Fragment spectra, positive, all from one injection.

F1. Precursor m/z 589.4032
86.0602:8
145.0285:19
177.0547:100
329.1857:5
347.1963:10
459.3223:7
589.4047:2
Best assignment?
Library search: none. Tentative formulas, best first: C34H57N2O4S+ (score 0.84, explains 86%). Assuming C34H57N2O4S+: fragment formulas: 459.3223 C27H43N2O4+, 347.1963 C19H27N2O4+, 329.1857 C19H25N2O3+, 177.0547 C10H9O3+, 145.0285 C9H5O2+, 86.0602 C4H8NO+. It comes off at 5.9 min.

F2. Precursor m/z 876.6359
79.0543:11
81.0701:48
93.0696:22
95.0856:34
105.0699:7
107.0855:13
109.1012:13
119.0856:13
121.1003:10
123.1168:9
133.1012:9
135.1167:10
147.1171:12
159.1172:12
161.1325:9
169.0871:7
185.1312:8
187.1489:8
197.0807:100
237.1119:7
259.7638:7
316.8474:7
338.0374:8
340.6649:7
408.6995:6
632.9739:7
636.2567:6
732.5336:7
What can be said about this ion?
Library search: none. Formula: undetermined. Fragments with one fitting formula: 161.1325 C12H17+, 159.1172 C12H15+, 147.1171 C11H15+, 135.1167 C10H15+, 133.1012 C10H13+, 123.1168 C9H15+, 119.0856 C9H11+, 109.1012 C8H13+, 107.0855 C8H11+, 105.0699 C8H9+, 95.0856 C7H11+, 93.0696 C7H9+, 81.0701 C6H9+, 79.0543 C6H7+. It comes off at 6.7 min.

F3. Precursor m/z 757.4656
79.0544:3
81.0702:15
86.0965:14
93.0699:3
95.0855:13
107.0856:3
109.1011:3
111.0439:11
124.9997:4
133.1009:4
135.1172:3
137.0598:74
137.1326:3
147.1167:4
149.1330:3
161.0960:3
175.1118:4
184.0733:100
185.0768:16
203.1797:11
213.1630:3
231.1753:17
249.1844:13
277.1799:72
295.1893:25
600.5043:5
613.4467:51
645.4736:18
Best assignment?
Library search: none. Formula: undetermined. Fragments with one fitting formula: 111.0439 C6H7O2+, 95.0855 C7H11+, 86.0965 C5H12N+, 81.0702 C6H9+. It comes off at 6.9 min.

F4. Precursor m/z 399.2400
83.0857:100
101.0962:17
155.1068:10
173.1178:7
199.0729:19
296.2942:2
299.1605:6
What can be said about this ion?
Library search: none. Tentative formulas, best first: C22H31N4O3+ (score 0.16, explains 56%). Fragments with one fitting formula: 173.1178 C9H17O3+, 155.1068 C9H15O2+, 101.0962 C6H13O+, 83.0857 C6H11+. It comes off at 5.3 min.

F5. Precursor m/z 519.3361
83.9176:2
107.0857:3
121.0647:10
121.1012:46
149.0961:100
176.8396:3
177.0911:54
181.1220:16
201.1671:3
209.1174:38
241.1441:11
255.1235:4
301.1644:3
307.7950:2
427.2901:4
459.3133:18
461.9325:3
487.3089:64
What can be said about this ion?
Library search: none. Tentative formulas, best first: C27H51O7S+ (score 0.24, explains 88%). Mass differences fit CH4O to 487.3089, C2H4O2 to 459.3133. Fragments with one fitting formula: 149.0961 C10H13O+, 121.1012 C9H13+, 121.0647 C8H9O+. It comes off at 5.6 min.

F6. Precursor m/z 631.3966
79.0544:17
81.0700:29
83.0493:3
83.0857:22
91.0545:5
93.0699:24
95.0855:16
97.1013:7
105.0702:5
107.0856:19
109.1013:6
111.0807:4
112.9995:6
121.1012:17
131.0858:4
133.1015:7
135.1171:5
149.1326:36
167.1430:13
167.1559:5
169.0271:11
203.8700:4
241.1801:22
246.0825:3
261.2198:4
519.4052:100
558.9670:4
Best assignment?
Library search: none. Tentative formulas, best first: C33H60O9P+ (score 0.36, explains 93%); C35H55N2O8+ (score 0.24, explains 90%). Fragments with one fitting formula: 167.1430 C11H19O+, 149.1326 C11H17+, 135.1171 C10H15+, 133.1015 C10H13+, 121.1012 C9H13+, 109.1013 C8H13+, 107.0856 C8H11+, 97.1013 C7H13+, 95.0855 C7H11+, 93.0699 C7H9+, 91.0545 C7H7+, 83.0857 C6H11+, 81.0700 C6H9+, 79.0544 C6H7+. It comes off at 5.5 min.

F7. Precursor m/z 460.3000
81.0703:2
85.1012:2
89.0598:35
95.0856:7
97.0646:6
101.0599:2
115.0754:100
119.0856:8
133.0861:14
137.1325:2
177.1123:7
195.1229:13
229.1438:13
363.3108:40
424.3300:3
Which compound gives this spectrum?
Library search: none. Formula: undetermined. Fragments with one fitting formula: 133.0861 C6H13O3+, 119.0856 C9H11+, 115.0754 C6H11O2+, 97.0646 C6H9O+, 95.0856 C7H11+, 89.0598 C4H9O2+. Commonly read as 89.0598 (polyethylene glycol unit), though other structures fit. It comes off at 5.1 min.

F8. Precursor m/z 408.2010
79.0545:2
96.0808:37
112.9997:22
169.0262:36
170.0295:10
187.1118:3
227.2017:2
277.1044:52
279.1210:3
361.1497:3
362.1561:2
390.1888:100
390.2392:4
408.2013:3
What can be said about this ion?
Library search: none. Tentative formulas, best first: C19H31NNaO7+ (score 0.56, explains 86%). The first would be C19H31NO7 as [M+Na]+. Assuming C19H31NNaO7+: fragments: 390.1888 C19H29NNaO6+, 277.1044 C13H18NaO5+, 96.0808 C6H10N+. It comes off at 5.3 min.

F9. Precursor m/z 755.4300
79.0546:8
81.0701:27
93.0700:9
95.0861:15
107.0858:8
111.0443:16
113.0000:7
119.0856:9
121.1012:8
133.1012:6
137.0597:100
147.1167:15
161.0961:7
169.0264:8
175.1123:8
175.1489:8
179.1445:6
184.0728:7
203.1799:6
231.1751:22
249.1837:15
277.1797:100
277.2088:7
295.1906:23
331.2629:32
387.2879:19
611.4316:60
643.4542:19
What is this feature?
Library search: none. Formula: undetermined. Fragments with one fitting formula: 147.1167 C11H15+, 133.1012 C10H13+, 121.1012 C9H13+, 119.0856 C9H11+, 111.0443 C6H7O2+, 107.0858 C8H11+, 95.0861 C7H11+, 93.0700 C7H9+, 81.0701 C6H9+, 79.0546 C6H7+. It comes off at 6.4 min.

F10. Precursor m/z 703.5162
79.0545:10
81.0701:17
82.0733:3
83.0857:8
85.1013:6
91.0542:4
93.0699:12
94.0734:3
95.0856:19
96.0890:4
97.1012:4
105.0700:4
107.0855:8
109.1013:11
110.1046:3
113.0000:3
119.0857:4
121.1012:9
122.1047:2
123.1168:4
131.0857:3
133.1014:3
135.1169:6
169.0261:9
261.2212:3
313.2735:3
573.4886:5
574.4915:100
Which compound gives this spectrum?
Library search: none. Formula: undetermined. Fragments with one fitting formula: 135.1169 C10H15+, 121.1012 C9H13+, 109.1013 C8H13+, 107.0855 C8H11+, 95.0856 C7H11+, 93.0699 C7H9+, 85.1013 C6H13+, 83.0857 C6H11+, 81.0701 C6H9+, 79.0545 C6H7+. It comes off at 5.4 min.

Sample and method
Organism or sample type: Cucumis melo
Acquired on: Q Exactive
Preparation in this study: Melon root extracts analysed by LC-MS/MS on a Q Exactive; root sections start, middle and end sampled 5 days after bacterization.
Sample: material: root, start section; time: 5 days
Study: bacterized roots
Tags: Bacterized melon roots
